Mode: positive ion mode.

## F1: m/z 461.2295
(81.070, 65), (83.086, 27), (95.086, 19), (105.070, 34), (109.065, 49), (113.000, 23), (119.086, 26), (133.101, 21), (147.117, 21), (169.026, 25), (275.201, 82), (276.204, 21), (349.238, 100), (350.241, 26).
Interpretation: Small ions: 147.117 C11H15+, 133.101 C10H13+, 119.086 C9H11+, 105.070 C8H9+, 95.086 C7H11+, 83.086 C6H11+, 81.070 C6H9+. No formula scored well. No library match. Elutes at 4.3 min.

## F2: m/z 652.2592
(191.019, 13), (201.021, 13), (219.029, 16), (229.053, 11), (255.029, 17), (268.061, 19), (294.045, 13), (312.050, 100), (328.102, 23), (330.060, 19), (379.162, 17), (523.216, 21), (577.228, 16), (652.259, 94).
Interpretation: Losses from the precursor: C2H5NO2 to 577.228, C5H7NO3 to 523.216. No formula scored well. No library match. Elutes at 4.3 min.

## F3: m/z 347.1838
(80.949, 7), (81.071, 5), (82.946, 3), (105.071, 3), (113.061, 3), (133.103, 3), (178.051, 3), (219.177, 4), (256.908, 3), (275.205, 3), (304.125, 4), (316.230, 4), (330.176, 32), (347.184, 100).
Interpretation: Ion formula C18H28NaO5+; adduct and structure open. Another ion of the same compound would help confirm this. Elutes at 4.3 min.

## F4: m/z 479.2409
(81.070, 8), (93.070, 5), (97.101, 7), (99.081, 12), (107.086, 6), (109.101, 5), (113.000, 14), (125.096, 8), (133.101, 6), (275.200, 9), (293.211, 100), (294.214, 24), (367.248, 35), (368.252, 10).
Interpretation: Small ions: 133.101 C10H13+, 107.086 C8H11+, 97.101 C7H13+, 93.070 C7H9+, 81.070 C6H9+. No formula scored well. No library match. Elutes at 4.3 min.

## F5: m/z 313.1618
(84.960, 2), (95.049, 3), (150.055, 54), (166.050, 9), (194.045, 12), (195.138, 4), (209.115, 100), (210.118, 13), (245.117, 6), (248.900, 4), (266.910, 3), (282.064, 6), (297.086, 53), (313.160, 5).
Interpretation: Tentative composition C14H26NaO6+. Another ion of the same compound would help confirm this. Much of the strong signal is not assigned to this ion. Elutes at 4.3 min.

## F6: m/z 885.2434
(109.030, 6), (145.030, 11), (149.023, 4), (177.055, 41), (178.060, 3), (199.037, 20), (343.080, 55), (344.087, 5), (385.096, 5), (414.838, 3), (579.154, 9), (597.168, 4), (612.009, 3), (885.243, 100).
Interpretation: [M+Na]+ of C40H46O21; a weak lead is COc1cc(C=CC(=O)OCC2OC(COC(C)=O)(OC3OC(COC(C)=O)C(O)C(OC(C)=O)C3OC(C)=O)C(OC(=O)C=Cc3ccc(O)c(OC)c3)C2O)ccc1O or something close to it. Likely class: Carboxylic acids and derivatives. Estimated probability 0.53. Elutes at 4.2 min.
Possible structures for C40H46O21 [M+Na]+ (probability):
- COc1cc(C=CC(=O)OCC2OC(COC(C)=O)(OC3OC(COC(C)=O)C(OC(C)=O)C(O)C3OC(C)=O)C(OC(=O)C=Cc3ccc(O)c(OC)c3)C2O)ccc1O 30%
- COc1cc(C=CC(=O)OCC2OC(COC(C)=O)(OC3OC(COC(C)=O)C(O)C(OC(C)=O)C3OC(C)=O)C(OC(=O)C=Cc3ccc(O)c(OC)c3)C2O)ccc1O 19%
- COc1cc(C=CC(=O)OCC2OC(COC(C)=O)(OC3OC(COC(C)=O)C(OC(C)=O)C(OC(C)=O)C3O)C(OC(=O)C=Cc3ccc(O)c(OC)c3)C2O)ccc1O 12%
- COc1cc(C=CC(=O)OCC2OC(CO)(OC3OC(COC(C)=O)C(OC(C)=O)C(OC(C)=O)C3OC(C)=O)C(OC(=O)C=Cc3ccc(O)c(OC)c3)C2O)ccc1O 6%
- not listed 33%
Assigned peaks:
- 149.023 C8H5O3+
- 177.055 C10H9O3+
- 199.037 C10H8NaO3+
- 885.243 C40H46NaO21+ precursor

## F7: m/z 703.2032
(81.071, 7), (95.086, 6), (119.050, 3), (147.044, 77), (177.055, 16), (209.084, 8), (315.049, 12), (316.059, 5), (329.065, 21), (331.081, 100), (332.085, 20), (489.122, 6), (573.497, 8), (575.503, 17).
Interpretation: Tentative composition C37H35O14+. Estimated probability 0.51. Elutes at 4.3 min.
Assigned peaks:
- 81.071 C6H9+
- 95.086 C7H11+
- 147.044 C9H7O2+
- 177.055 C10H9O3+
- 315.049 C16H11O7+
- 329.065 C17H13O7+
- 331.081 C17H15O7+
- 489.122 C20H25O14+

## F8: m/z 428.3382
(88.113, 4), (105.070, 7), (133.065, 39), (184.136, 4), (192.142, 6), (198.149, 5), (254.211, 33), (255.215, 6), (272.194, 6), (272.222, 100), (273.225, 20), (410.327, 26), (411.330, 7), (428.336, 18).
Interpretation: Tentative composition C24H46NO5+. A better scan would help confirm this. Estimated probability 0.84. Elutes at 4.2 min.
Assigned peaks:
- 105.070 C8H9+
- 133.065 C9H9O+
- 198.149 C11H20NO2+
- 254.211 C15H28NO2+ (loss of C9H18O3)
- 272.222 C15H30NO3+ (loss of C9H16O2)
- 410.327 C24H44NO4+ (loss of H2O)
- 428.336 C24H46NO5+ precursor

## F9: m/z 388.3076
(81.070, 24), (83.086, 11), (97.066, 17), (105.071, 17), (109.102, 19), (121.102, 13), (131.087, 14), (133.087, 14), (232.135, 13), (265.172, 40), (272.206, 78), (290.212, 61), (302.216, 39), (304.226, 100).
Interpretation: Ion formula C21H42NO5+; adduct and structure open. A better scan would help confirm this. Estimated probability 0.90. Elutes at 4.2 min.
Assigned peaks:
- 81.070 C6H9+
- 83.086 C6H11+
- 97.066 C6H9O+
- 105.071 C8H9+
- 109.102 C8H13+
- 121.102 C9H13+
- 290.212 C18H28NO2+ (loss of C3H14O3)
- 304.226 C19H30NO2+ (loss of C2H12O3)

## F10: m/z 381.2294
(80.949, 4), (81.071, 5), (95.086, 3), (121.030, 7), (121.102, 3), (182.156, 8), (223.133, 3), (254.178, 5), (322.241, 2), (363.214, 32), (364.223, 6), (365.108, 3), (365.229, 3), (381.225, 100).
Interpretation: Small ions: 121.102 C9H13+, 95.086 C7H11+, 81.071 C6H9+. No formula scored well. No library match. Elutes at 4.2 min.

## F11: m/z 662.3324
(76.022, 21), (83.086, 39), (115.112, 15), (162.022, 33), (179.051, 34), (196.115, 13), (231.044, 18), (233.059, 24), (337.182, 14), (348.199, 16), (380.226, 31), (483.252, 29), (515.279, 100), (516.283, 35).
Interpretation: Tentative composition C30H52N3O11S+. A better scan would help confirm this. Estimated probability 0.76. Elutes at 4.1 min.
Assigned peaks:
- 76.022 C2H6NS+
- 83.086 C6H11+
- 115.112 C7H15O+
- 162.022 C5H8NO3S+
- 179.051 C8H9N3S+•
- 196.115 C11H18NS+
- 348.199 C20H30NO2S+
- 515.279 C25H43N2O7S+ (loss of C5H9NO4)

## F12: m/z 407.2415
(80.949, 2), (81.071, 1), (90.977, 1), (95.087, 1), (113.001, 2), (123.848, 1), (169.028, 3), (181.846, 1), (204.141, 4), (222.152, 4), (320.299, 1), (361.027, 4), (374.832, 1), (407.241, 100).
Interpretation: Tentative composition C21H36NaO6+. A better scan would help confirm this. Elutes at 4.3 min.

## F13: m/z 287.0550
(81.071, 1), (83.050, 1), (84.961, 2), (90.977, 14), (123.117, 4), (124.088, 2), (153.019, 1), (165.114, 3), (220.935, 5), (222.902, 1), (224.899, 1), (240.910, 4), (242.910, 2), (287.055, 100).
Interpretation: Tentative composition C15H11O6+. This spectrum alone may not be enough to confirm it. Elutes at 4.2 min.

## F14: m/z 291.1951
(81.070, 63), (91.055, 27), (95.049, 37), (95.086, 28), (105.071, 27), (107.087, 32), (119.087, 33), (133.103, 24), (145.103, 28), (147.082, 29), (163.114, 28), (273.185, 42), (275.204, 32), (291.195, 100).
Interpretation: Ion formula C18H27O3+; adduct and structure open. A better scan would help confirm this. Elutes at 4.3 min.

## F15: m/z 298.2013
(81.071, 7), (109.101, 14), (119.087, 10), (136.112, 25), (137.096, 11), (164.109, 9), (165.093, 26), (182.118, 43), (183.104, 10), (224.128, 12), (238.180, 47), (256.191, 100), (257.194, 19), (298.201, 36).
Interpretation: Tentative composition C16H28NO4+. Estimated probability 0.81. Elutes at 4.2 min.
Assigned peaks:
- 81.071 C6H9+
- 109.101 C8H13+ (loss of C8H15NO4)
- 136.112 C9H14N+ (loss of C7H14O4)
- 137.096 C9H13O+ (loss of C7H15NO3)
- 182.118 C10H16NO2+ (loss of C6H12O2)
- 183.104 C13H13N+•
- 224.128 C12H18NO3+ (loss of C4H10O)
- 238.180 C14H24NO2+ (loss of C2H4O2)
- 256.191 C14H26NO3+ (loss of C2H2O)
- 298.201 C16H28NO4+ precursor

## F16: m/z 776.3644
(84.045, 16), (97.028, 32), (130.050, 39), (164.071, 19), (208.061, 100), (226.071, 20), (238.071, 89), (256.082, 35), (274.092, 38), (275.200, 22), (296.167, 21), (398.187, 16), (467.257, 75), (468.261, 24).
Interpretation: Small ions: 130.050 C5H8NO3+, 84.045 C4H6NO+. Commonly read as 84.045 (glutamate or glutamine fragment), though other structures fit. No formula scored well. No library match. Elutes at 4.2 min.

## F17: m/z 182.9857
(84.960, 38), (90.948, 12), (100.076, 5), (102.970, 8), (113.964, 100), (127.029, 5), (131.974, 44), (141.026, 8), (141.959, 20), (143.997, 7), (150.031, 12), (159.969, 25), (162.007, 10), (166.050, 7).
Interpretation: Likely inorganic or metal-containing ion. Estimated probability 0.80. Elutes at 4.2 min.

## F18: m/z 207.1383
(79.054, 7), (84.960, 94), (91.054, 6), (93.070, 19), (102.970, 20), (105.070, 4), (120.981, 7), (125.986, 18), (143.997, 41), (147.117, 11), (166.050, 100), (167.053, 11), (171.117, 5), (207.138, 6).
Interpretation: Ion formula C13H19O2+; adduct and structure open. A better scan would help confirm this. Much of the strong signal is not assigned to this ion. Elutes at 4.3 min.

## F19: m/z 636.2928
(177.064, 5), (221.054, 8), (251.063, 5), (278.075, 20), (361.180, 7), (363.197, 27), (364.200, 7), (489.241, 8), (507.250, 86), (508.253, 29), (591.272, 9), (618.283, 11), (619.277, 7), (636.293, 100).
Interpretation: Likely formula C29H47N3O9S ([M+Na]+, ion C29H47N3NaO9S+). Likely class: Carboxylic acids and derivatives. Estimated probability 0.86. Elutes at 4.3 min.
Assigned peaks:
- 177.064 C7H10N2NaO2+
- 221.054 C8H10N2NaO4+
- 507.250 C24H40N2NaO6S+ (loss of C5H7NO3)
- 591.272 C28H44N2NaO8S+ (loss of CH3NO)
- 618.283 C29H45N3NaO8S+ (loss of H2O)
- 636.293 C29H47N3NaO9S+ precursor

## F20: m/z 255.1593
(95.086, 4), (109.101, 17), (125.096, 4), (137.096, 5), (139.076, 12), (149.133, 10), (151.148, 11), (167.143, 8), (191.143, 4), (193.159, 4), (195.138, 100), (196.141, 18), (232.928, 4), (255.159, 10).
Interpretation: Likely formula C14H22O4 ([M+H]+, ion C14H23O4+). Estimated probability 0.90. Elutes at 4.2 min.
Assigned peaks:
- 95.086 C7H11+ (loss of C7H12O4)
- 109.101 C8H13+ (loss of C6H10O4)
- 125.096 C8H13O+ (loss of C6H10O3)
- 137.096 C9H13O+ (loss of C5H10O3)
- 139.076 C8H11O2+ (loss of C6H12O2)
- 149.133 C11H17+ (loss of C3H6O4)
- 151.148 C11H19+ (loss of C3H4O4)
- 167.143 C11H19O+ (loss of C3H4O3)
- 195.138 C12H19O2+ (loss of C2H4O2)
- 255.159 C14H23O4+ precursor

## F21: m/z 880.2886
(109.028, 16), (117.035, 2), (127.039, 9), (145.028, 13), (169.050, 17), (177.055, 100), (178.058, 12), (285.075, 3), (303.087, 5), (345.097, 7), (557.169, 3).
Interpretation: [M+NH4]+ of C40H46O21; a weak lead is COc1cc(C=CC(=O)OCC2OC(COC(C)=O)(OC3OC(COC(C)=O)C(O)C(OC(C)=O)C3OC(C)=O)C(OC(=O)C=Cc3ccc(O)c(OC)c3)C2O)ccc1O or something close to it. Likely class: Carboxylic acids and derivatives. Estimated probability 0.53. Elutes at 4.2 min.
Possible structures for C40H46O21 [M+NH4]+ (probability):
- COc1cc(C=CC(=O)OCC2OC(COC(C)=O)(OC3OC(COC(C)=O)C(OC(C)=O)C(O)C3OC(C)=O)C(OC(=O)C=Cc3ccc(O)c(OC)c3)C2O)ccc1O 30%
- COc1cc(C=CC(=O)OCC2OC(COC(C)=O)(OC3OC(COC(C)=O)C(O)C(OC(C)=O)C3OC(C)=O)C(OC(=O)C=Cc3ccc(O)c(OC)c3)C2O)ccc1O 19%
- COc1cc(C=CC(=O)OCC2OC(COC(C)=O)(OC3OC(COC(C)=O)C(OC(C)=O)C(OC(C)=O)C3O)C(OC(=O)C=Cc3ccc(O)c(OC)c3)C2O)ccc1O 9%
- not listed 42%
Assigned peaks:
- 109.028 C6H5O2+
- 127.039 C6H7O3+
- 145.028 C9H5O2+
- 169.050 C8H9O4+
- 177.055 C10H9O3+
- 303.087 C16H15O6+
- 345.097 C18H17O7+

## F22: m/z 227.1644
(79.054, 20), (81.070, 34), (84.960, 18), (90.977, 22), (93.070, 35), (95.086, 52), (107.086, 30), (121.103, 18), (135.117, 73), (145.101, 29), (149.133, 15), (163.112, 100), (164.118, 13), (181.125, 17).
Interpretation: Likely formula C13H22O3 ([M+H]+, ion C13H23O3+). Estimated probability 0.78. Elutes at 4.2 min.
Assigned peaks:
- 79.054 C6H7+ (loss of C7H16O3)
- 81.070 C6H9+ (loss of C7H14O3)
- 93.070 C7H9+ (loss of C6H14O3)
- 95.086 C7H11+ (loss of C6H12O3)
- 107.086 C8H11+ (loss of C5H12O3)
- 135.117 C10H15+ (loss of C3H8O3)
- 145.101 C11H13+ (loss of C2H10O3)
- 149.133 C11H17+ (loss of C2H6O3)
- 163.112 C11H15O+ (loss of C2H8O2)

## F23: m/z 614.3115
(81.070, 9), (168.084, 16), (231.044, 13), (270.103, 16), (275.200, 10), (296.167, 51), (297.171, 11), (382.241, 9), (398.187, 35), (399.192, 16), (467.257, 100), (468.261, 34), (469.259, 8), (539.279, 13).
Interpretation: Likely formula C29H47N3O9S ([M+H]+, ion C29H48N3O9S+). Likely class: Carboxylic acids and derivatives. Another ion of the same compound would help confirm this. Estimated probability 0.81. Elutes at 4.3 min.
Assigned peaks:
- 81.070 C6H9+
- 168.084 C9H14NS+
- 270.103 C18H12N3+
- 275.200 C18H27O2+
- 296.167 C16H26NO2S+
- 382.241 C21H36NO3S+
- 398.187 C19H30N2O5S+•
- 467.257 C24H39N2O5S+ (loss of C5H9NO4)
- 539.279 C27H43N2O7S+ (loss of C2H5NO2)

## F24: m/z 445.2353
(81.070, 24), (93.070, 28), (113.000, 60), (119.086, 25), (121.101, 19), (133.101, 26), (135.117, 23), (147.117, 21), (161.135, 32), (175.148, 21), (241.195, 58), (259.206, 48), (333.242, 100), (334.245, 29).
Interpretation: Likely formula C22H37O7P ([M+H]+, ion C22H38O7P+). Estimated probability 0.85. Elutes at 4.2 min.
Possible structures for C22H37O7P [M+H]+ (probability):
- CCC=CCC=CCC=CCC=CCCCCC(=O)OCC(O)COP(=O)(O)OC (in silico) 8%
- CCC=CCC=CCC=CCC=CCCCCC(=O)OC(CO)COP(=O)(O)OC (in silico) 3%
- not listed 89%
Assigned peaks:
- 81.070 C6H9+
- 93.070 C7H9+
- 113.000 CH6O4P+
- 119.086 C9H11+
- 121.101 C9H13+
- 133.101 C10H13+
- 135.117 C10H15+
- 147.117 C11H15+
- 175.148 C13H19+
- 241.195 C18H25+
- 259.206 C18H27O+ (loss of C4H11O6P)
- 333.242 C21H33O3+ (loss of CH5O4P)

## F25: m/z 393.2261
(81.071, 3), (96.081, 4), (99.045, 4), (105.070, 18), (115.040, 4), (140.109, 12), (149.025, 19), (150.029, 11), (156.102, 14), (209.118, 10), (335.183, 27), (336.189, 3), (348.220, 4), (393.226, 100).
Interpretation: Tentative composition C22H33O6+. A better scan would help confirm this. Elutes at 4.3 min.

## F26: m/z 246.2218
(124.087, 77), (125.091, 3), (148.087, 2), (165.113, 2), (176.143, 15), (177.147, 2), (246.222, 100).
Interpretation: Ion formula C17H28N+; adduct and structure open. May be an in-source fragment. Elutes at 4.2 min.

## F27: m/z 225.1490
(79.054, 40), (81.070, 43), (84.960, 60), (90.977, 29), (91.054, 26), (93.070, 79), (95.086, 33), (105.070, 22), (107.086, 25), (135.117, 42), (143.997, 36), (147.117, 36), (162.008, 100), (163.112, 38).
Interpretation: Tentative composition C13H21O3+. Estimated probability 0.63. Elutes at 4.3 min.
Assigned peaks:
- 79.054 C6H7+ (loss of C7H14O3)
- 81.070 C6H9+ (loss of C7H12O3)
- 91.054 C7H7+ (loss of C6H14O3)
- 93.070 C7H9+ (loss of C6H12O3)
- 95.086 C7H11+ (loss of C6H10O3)
- 105.070 C8H9+ (loss of C5H12O3)
- 107.086 C8H11+ (loss of C5H10O3)
- 135.117 C10H15+ (loss of C3H6O3)
- 147.117 C11H15+ (loss of C2H6O3)
- 163.112 C11H15O+ (loss of C2H6O2)

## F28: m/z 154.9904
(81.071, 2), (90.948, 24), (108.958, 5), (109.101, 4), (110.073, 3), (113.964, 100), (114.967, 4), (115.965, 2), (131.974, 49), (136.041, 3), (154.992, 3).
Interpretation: Likely inorganic or metal-containing ion. Estimated probability 0.80. Elutes at 4.2 min.

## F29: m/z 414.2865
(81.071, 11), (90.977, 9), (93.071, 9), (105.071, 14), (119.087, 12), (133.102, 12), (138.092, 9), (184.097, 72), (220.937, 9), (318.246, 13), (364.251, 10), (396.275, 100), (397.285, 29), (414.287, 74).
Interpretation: Tentative composition C22H40NO6+. Estimated probability 0.84. Elutes at 4.3 min.
Possible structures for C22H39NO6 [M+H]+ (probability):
- C=NC(CO)(C(=O)O)C(O)C(O)CC=CCCCCCCC(=O)CCCCCC 15%
- not listed 85%
Assigned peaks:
- 81.071 C6H9+
- 93.071 C7H9+
- 105.071 C8H9+
- 138.092 C8H12NO+
- 184.097 C9H14NO3+
- 396.275 C22H38NO5+ (loss of H2O)
- 414.287 C22H40NO6+ precursor

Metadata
Organism: Zea mays
MS platform: Q-Exactive
Preparation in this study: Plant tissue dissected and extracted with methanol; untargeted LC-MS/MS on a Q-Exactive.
Material: corn plant tissue
Extract: methanol
Treatment: untreated control
Project: Corn-Bacillus Interaction V
MassIVE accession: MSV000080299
